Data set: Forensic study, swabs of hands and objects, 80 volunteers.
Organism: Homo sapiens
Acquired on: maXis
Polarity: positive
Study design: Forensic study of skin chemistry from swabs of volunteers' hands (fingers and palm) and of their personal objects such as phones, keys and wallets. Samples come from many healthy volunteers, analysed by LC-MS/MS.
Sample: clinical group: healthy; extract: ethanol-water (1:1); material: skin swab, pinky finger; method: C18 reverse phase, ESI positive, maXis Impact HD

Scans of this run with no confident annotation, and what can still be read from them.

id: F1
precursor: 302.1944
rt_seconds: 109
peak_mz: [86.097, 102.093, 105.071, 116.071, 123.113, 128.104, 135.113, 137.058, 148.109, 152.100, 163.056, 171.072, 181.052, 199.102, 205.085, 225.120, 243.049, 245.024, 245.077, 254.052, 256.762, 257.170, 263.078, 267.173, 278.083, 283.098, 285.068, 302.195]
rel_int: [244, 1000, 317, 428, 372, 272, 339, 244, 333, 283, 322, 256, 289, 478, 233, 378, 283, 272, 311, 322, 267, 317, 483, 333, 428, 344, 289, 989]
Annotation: Low-mass fragments fit 116.071 C5H10NO2+, 105.071 C8H9+, 86.097 C5H12N+. Commonly read as 86.097 (leucine or isoleucine immonium), though other structures fit.

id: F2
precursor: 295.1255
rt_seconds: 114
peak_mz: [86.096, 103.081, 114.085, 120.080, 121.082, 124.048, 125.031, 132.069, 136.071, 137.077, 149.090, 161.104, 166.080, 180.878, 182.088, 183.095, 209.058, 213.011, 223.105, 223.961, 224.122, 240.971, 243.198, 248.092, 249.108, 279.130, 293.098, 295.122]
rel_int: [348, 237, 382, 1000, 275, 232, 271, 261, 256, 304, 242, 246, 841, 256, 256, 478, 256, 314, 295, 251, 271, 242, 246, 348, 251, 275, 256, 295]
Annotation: Low-mass fragments fit 120.080 C8H10N+, 86.096 C5H12N+. Commonly read as 120.080 (phenylalanine immonium), 86.096 (leucine or isoleucine immonium), though other structures fit.

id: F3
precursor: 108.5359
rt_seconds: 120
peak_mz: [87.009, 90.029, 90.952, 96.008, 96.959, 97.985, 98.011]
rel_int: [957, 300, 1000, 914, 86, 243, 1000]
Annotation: No confident match or formula.

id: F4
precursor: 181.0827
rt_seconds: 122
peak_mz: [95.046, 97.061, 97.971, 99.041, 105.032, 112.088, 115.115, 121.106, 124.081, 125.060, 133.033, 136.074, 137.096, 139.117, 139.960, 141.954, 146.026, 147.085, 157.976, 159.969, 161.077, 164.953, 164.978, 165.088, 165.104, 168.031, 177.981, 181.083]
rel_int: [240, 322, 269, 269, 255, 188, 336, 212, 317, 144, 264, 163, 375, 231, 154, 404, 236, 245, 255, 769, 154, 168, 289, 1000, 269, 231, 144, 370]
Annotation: Tentative composition C8H14NaO3+. Much of the strong signal is not assigned to this ion.

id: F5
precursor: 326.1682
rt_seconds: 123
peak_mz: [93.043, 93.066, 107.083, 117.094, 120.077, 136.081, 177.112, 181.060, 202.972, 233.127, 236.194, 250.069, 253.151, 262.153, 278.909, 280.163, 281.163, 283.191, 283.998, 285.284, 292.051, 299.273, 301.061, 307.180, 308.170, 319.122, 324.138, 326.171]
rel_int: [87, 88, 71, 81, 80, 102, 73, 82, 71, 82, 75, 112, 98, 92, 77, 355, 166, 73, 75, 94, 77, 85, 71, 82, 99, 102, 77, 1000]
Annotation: Losses from the precursor: CH2O2 to 280.163, CH2O2 + H2O to 262.153.

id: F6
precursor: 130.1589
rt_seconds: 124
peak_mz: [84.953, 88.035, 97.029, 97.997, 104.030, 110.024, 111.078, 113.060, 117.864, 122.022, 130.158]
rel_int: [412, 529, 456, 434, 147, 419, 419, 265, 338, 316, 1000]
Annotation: Tentative composition C8H20N+. Much of the strong signal is not assigned to this ion.

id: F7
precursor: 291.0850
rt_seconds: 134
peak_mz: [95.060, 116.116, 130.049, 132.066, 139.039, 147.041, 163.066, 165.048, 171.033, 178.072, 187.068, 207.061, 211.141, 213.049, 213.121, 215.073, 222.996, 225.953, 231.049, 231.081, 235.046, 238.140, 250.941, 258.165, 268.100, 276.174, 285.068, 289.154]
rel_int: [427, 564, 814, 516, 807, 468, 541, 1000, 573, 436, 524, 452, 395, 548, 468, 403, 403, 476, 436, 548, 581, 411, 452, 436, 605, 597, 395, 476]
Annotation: Tentative composition C15H15O6+. A better scan would help confirm this. Much of the strong signal is not assigned to this ion.

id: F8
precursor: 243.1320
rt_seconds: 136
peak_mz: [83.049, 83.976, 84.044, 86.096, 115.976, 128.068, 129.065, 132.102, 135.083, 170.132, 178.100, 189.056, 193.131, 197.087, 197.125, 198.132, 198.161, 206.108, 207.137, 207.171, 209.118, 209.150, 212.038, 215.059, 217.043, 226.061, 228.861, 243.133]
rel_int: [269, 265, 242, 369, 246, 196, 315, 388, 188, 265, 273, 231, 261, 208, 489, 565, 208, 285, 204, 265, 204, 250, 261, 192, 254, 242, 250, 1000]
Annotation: Tentative composition C11H19N2O4+. A better scan would help confirm this.

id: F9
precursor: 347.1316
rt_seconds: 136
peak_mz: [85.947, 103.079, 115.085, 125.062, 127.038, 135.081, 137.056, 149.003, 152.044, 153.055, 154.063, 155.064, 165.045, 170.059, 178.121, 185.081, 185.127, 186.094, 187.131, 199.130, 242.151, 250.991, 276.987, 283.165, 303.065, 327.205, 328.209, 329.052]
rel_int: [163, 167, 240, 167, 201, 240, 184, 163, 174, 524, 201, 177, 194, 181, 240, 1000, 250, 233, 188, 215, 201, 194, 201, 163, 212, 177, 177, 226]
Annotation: Tentative composition C15H23O9+. Much of the strong signal is not assigned to this ion.

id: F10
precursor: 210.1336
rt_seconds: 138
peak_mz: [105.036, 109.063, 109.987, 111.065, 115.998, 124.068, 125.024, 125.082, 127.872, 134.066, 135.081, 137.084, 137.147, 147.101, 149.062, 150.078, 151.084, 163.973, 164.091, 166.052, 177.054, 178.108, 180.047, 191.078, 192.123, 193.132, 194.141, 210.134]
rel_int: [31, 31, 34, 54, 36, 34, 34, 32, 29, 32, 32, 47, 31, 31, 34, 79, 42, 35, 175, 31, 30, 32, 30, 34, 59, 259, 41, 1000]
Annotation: Tentative composition C9H16N5O+. A better scan would help confirm this.

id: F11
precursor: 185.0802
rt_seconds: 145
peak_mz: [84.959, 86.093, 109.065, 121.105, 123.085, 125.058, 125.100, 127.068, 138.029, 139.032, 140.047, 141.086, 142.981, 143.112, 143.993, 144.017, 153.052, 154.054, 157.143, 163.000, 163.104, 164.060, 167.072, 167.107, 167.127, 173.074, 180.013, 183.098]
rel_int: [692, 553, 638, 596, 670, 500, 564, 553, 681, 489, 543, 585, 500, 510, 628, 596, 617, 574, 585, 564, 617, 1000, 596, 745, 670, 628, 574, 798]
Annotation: Low-mass fragments fit 109.065 C7H9O+.

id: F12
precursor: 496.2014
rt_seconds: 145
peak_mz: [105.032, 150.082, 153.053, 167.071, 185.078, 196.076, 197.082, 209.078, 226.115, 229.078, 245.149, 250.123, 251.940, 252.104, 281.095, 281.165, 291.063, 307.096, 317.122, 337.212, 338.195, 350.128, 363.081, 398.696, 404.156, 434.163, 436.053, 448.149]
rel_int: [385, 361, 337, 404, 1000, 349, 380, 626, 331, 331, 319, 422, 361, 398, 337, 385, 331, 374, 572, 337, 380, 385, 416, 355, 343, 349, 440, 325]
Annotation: Tentative composition C20H34NO13+. Another ion of the same compound would help confirm this.

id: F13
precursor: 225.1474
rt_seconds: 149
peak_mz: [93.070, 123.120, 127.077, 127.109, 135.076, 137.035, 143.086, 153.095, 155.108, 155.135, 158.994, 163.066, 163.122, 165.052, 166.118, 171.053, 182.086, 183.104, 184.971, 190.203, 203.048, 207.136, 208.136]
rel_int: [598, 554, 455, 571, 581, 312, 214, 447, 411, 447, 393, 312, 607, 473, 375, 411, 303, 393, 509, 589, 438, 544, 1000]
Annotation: Tentative composition C13H21O3+. A better scan would help confirm this. Much of the strong signal is not assigned to this ion.

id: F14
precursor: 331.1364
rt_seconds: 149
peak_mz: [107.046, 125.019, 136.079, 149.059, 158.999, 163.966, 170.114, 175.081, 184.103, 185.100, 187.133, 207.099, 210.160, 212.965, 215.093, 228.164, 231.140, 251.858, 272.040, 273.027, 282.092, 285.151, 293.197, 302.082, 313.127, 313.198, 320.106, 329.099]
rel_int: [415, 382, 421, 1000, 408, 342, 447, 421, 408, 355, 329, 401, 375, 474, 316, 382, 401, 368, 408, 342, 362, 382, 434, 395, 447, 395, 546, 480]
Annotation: Losses from the precursor: H2O to 313.127.

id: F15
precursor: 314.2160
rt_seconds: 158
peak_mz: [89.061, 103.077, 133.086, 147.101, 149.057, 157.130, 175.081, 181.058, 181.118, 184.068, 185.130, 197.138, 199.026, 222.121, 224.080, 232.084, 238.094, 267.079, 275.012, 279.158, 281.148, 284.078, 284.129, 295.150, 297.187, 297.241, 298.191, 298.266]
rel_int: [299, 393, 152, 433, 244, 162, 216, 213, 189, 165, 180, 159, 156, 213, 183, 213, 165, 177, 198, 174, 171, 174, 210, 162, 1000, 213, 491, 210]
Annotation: Tentative composition C13H32NO7+. The call may need more than this one scan. Much of the strong signal is not assigned to this ion.
